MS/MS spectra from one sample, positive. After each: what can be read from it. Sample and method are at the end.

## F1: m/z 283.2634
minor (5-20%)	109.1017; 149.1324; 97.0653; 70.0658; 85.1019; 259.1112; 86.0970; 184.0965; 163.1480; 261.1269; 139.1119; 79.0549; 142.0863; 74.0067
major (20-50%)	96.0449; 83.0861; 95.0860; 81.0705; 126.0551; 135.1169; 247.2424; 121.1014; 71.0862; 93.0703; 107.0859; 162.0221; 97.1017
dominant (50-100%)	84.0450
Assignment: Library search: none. No confident formula. Precursor loses 2 H2O to 247.2424. Small ions: 139.1119 C9H15O+, 109.1017 C8H13+, 97.1017 C7H13+, 97.0653 C6H9O+, 95.0860 C7H11+, 83.0861 C6H11+. Retention 15.6 min.

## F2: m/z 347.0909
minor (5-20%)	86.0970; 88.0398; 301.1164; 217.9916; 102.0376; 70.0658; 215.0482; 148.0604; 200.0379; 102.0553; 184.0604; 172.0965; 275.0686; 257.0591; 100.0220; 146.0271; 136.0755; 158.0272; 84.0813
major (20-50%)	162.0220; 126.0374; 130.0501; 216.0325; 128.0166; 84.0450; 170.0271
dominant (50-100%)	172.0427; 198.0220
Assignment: Ion formula probably C13H19N2O7S+. (p = 0.65). Retention 15.6 min.
Fragment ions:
301.1164 C13H19NO7+•
257.0591 C10H13N2O4S+ (C3H6O3 lost)
216.0325 C8H10NO4S+ (C5H9NO3 lost)
215.0482 C8H11N2O3S+ (C5H8O4 lost)
200.0379 C8H10NO3S+ (C5H9NO4 lost)
198.0220 C8H8NO3S+ (C5H11NO4 lost)
184.0604 C8H10NO4+ (C5H9NO3S lost)
172.0965 C8H14NO3+ (C5H5NO4S lost)
172.0427 C7H10NO2S+ (C6H9NO5 lost)
170.0271 C7H8NO2S+ (C6H11NO5 lost)
162.0220 C5H8NO3S+ (C8H11NO4 lost)
158.0272 C6H8NO2S+ (C7H11NO5 lost)
148.0604 C5H10NO4+ (C8H9NO3S lost)
146.0271 C5H8NO2S+
136.0755 C8H10NO+
130.0501 C5H8NO3+
128.0166 C5H6NOS+
126.0374 C6H8NS+
102.0553 C4H8NO2+
102.0376 C4H8NS+
100.0220 C4H6NS+
88.0398 C3H6NO2+
86.0970 C5H12N+
84.0813 C5H10N+
84.0450 C4H6NO+
70.0658 C4H8N+

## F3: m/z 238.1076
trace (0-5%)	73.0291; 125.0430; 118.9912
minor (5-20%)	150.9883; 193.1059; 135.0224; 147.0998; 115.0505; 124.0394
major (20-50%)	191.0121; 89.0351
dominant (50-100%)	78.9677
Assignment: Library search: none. No confident formula. Small ions: 124.0394 C6H6NO2+, 115.0505 C4H7N2O2+. Retention 15.6 min.

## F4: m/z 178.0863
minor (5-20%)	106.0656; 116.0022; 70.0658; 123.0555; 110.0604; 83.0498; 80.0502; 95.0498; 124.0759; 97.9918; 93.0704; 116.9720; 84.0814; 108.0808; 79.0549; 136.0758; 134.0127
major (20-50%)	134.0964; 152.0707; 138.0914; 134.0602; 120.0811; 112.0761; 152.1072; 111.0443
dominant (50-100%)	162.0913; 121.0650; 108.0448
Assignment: Composition C10H12NO2+; not identified further. (p = 0.98). Retention 15.7 min.
Fragment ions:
152.0707 C8H10NO2+ (C2H2 lost)
136.0758 C8H10NO+ (C2H2O lost)
134.0964 C9H12N+ (CO2 lost)
134.0602 C8H8NO+ (C2H4O lost)
124.0759 C7H10NO+ (C3H2O lost)
121.0650 C8H9O+ (C2H3NO lost)
120.0811 C8H10N+ (C2H2O2 lost)
112.0761 C6H10NO+ (C4H2O lost)
111.0443 C6H7O2+ (C4H5N lost)
110.0604 C6H8NO+ (C4H4O lost)
108.0808 C7H10N+ (C3H2O2 lost)
108.0448 C6H6NO+ (C4H6O lost)
106.0656 C7H8N+ (C3H4O2 lost)
95.0498 C6H7O+ (C4H5NO lost)
93.0704 C7H9+ (C3H3NO2 lost)
83.0498 C5H7O+ (C5H5NO lost)
80.0502 C5H6N+ (C5H6O2 lost)
79.0549 C6H7+ (C4H5NO2 lost)
70.0658 C4H8N+ (C6H4O2 lost)

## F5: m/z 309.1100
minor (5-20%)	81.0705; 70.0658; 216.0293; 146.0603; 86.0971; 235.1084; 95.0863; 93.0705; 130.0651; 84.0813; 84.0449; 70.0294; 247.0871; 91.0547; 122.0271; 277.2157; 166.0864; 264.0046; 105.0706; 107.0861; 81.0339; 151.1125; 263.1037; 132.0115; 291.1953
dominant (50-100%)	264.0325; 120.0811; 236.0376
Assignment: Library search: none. No confident formula. Small ions: 151.1125 C10H15O+, 130.0651 C9H8N+, 120.0811 C8H10N+, 107.0861 C8H11+, 93.0705 C7H9+, 91.0547 C7H7+, 84.0813 C5H10N+, 84.0449 C4H6NO+, 81.0339 C5H5O+. Retention 15.7 min.

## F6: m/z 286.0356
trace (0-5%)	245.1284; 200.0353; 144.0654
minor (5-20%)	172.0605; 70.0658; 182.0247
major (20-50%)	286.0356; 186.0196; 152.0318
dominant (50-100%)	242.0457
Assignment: Ion C9H13NNaO6S+, likely [M+Na]+ of C9H13NO6S; structure open. This ion alone may not settle the call. (p = 0.88). Retention 15.7 min.
Fragment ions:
286.0356 C9H13NNaO6S+ (precursor)
242.0457 C8H13NNaO4S+ (CO2 lost)
200.0353 C6H11NNaO3S+ (C3H2O3 lost)
186.0196 C5H9NNaO3S+ (C4H4O3 lost)
182.0247 C6H9NNaO2S+ (C3H4O4 lost)
172.0605 C7H10NO4+ (C2H3NaO2S lost)
152.0318 C5H7NNaO3+ (C4H6O3S lost)
144.0654 C6H10NO3+ (C3H3NaO3S lost)
70.0658 C4H8N+

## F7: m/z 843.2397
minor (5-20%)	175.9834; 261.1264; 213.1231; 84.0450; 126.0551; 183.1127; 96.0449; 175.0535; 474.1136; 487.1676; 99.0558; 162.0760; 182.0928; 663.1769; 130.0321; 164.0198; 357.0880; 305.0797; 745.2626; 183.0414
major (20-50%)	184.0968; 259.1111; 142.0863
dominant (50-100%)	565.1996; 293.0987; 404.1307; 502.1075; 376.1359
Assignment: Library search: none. No confident formula. Small ions: 142.0863 C7H12NO2+, 126.0551 C6H8NO2+, 99.0558 C4H7N2O+, 96.0449 C5H6NO+, 84.0450 C4H6NO+. Retention 15.7 min.

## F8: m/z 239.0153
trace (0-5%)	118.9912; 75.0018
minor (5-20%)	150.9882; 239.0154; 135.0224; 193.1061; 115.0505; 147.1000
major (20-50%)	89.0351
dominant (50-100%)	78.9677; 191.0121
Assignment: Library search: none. No confident formula. Precursor loses CH4S to 191.0121. Retention 15.8 min.

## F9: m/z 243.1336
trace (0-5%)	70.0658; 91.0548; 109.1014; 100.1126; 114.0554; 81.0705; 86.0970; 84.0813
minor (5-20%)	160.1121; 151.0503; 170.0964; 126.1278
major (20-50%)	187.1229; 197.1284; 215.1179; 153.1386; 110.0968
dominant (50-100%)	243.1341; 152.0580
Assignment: Ion formula probably C11H19N2O4+. Class: Carboxylic acids and derivatives. (p = 0.63). Retention 15.8 min.
Fragment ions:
243.1341 C11H19N2O4+ (precursor)
197.1284 C10H17N2O2+ (CH2O2 lost)
153.1386 C9H17N2+ (C2H2O4 lost)
152.0580 C7H8N2O2+•
126.1278 C8H16N+ (C3H3NO4 lost)
114.0554 C5H8NO2+ (C6H11NO2 lost)
110.0968 C7H12N+ (C4H7NO4 lost)
109.1014 C8H13+ (C3H6N2O4 lost)
100.1126 C6H14N+ (C5H5NO4 lost)
91.0548 C7H7+ (C4H12N2O4 lost)
86.0970 C5H12N+ (C6H7NO4 lost)
84.0813 C5H10N+ (C6H9NO4 lost)
81.0705 C6H9+ (C5H10N2O4 lost)
70.0658 C4H8N+ (C7H11NO4 lost)
Chance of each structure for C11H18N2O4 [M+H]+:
Pyroglutamylleucine, CC(C)CC(NC(=O)C1CCC(=O)N1)C(=O)O 14%
not listed 86%

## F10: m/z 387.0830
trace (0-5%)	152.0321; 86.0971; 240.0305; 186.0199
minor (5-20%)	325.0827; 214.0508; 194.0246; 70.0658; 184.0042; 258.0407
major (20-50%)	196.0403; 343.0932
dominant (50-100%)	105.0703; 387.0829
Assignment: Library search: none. No confident formula. Precursor loses CO2 to 343.0932. Small ions: 105.0703 C8H9+. Retention 15.9 min.

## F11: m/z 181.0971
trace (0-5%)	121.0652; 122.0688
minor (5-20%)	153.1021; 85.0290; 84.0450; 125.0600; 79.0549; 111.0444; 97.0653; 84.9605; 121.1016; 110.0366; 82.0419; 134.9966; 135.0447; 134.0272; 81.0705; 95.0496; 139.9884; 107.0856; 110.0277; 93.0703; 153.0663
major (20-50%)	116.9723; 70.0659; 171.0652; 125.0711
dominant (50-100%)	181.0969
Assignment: Ion formula probably C9H13N2O2+. (p = 0.85). Retention 15.9 min.
Fragment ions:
181.0969 C9H13N2O2+ (precursor)
153.1021 C8H13N2O+ (CO lost)
153.0663 C7H9N2O2+ (C2H4 lost)
135.0447 C8H7O2+ (CH6N2 lost)
125.0711 C6H9N2O+ (C3H4O lost)
125.0600 C7H9O2+ (C2H4N2 lost)
121.0652 C8H9O+ (CH4N2O lost)
111.0444 C6H7O2+ (C3H6N2 lost)
110.0366 C6H6O2+•
107.0856 C8H11+ (CH2N2O2 lost)
97.0653 C6H9O+ (C3H4N2O lost)
95.0496 C6H7O+ (C3H6N2O lost)
93.0703 C7H9+ (C2H4N2O2 lost)
85.0290 C4H5O2+ (C5H8N2 lost)
84.0450 C4H6NO+ (C5H7NO lost)
81.0705 C6H9+ (C3H4N2O2 lost)
79.0549 C6H7+ (C3H6N2O2 lost)
70.0659 C4H8N+ (C5H5NO2 lost)

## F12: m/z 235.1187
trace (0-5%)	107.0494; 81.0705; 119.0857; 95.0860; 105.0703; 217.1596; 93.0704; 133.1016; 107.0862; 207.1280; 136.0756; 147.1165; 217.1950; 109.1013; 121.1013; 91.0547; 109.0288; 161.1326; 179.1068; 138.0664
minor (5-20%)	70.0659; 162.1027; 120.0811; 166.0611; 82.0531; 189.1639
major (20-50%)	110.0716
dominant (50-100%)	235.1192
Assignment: [M+H]+ of C11H14N4O2, probably Cyclo(his-pro), O=C1C(Cc2cnc[nH]2)N=C(O)C2CCCN12. Class: Carboxylic acids and derivatives. (p = 0.75). Retention 16.0 min.
Fragment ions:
235.1192 C11H15N4O2+ (precursor)
166.0611 C7H8N3O2+ (C4H7N lost)
162.1027 C9H12N3+ (C2H3NO2 lost)
138.0664 C6H8N3O+ (C5H7NO lost)
136.0756 C8H10NO+ (C3H5N3O lost)
121.1013 C9H13+ (C2H2N4O2 lost)
120.0811 C8H10N+ (C3H5N3O2 lost)
119.0857 C9H11+ (C2H4N4O2 lost)
110.0716 C5H8N3+ histidine immonium
109.1013 C8H13+ (C3H2N4O2 lost)
109.0288 C6H5O2+ (C5H10N4 lost)
107.0862 C8H11+ (C3H4N4O2 lost)
107.0494 C7H7O+ (C4H8N4O lost)
105.0703 C8H9+ (C3H6N4O2 lost)
95.0860 C7H11+ (C4H4N4O2 lost)
93.0704 C7H9+ (C4H6N4O2 lost)
91.0547 C7H7+ (C4H8N4O2 lost)
81.0705 C6H9+ (C5H6N4O2 lost)
70.0659 C4H8N+ pyrrolinium (proline/pyrrolidine immonium)
Chance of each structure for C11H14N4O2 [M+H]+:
Cyclo(his-pro), O=C1C(Cc2cnc[nH]2)N=C(O)C2CCCN12 75%
not listed 25%

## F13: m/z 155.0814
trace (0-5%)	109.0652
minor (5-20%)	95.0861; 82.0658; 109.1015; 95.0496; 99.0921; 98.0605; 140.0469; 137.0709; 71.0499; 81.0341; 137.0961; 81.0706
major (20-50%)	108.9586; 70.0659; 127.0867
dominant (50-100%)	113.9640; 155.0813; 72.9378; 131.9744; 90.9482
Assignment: Composition C7H11N2O2+; not identified further. Much of the strong signal is not assigned to this ion. Retention 16.0 min.

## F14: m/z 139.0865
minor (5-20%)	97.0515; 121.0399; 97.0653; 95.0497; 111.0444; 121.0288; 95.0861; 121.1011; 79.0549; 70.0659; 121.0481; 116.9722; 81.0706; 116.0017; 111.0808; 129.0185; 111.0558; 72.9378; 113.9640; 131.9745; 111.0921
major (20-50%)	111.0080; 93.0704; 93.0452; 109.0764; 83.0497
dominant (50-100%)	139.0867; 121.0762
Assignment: Ion C7H11N2O+, likely [M+H]+ of C7H10N2O; structure open. (p = 0.84). Retention 16.0 min.
Fragment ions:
139.0867 C7H11N2O+ (precursor)
121.0762 C7H9N2+ (H2O lost)
111.0921 C6H11N2+ (CO lost)
111.0558 C5H7N2O+ (C2H4 lost)
109.0764 C6H9N2+ (CH2O lost)
97.0653 C6H9O+ (CH2N2 lost)
95.0497 C6H7O+ (CH4N2 lost)
93.0452 C5H5N2+ (C2H6O lost)
83.0497 C5H7O+ (C2H4N2 lost)
81.0706 C6H9+ (CH2N2O lost)
79.0549 C6H7+ (CH4N2O lost)
70.0659 C4H8N+ (C3H3NO lost)

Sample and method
Species named by the depositors: Streptomyces
Instrument: Q Exactive
Medium: SY
Genotype: wild type
Extract: methanol
Data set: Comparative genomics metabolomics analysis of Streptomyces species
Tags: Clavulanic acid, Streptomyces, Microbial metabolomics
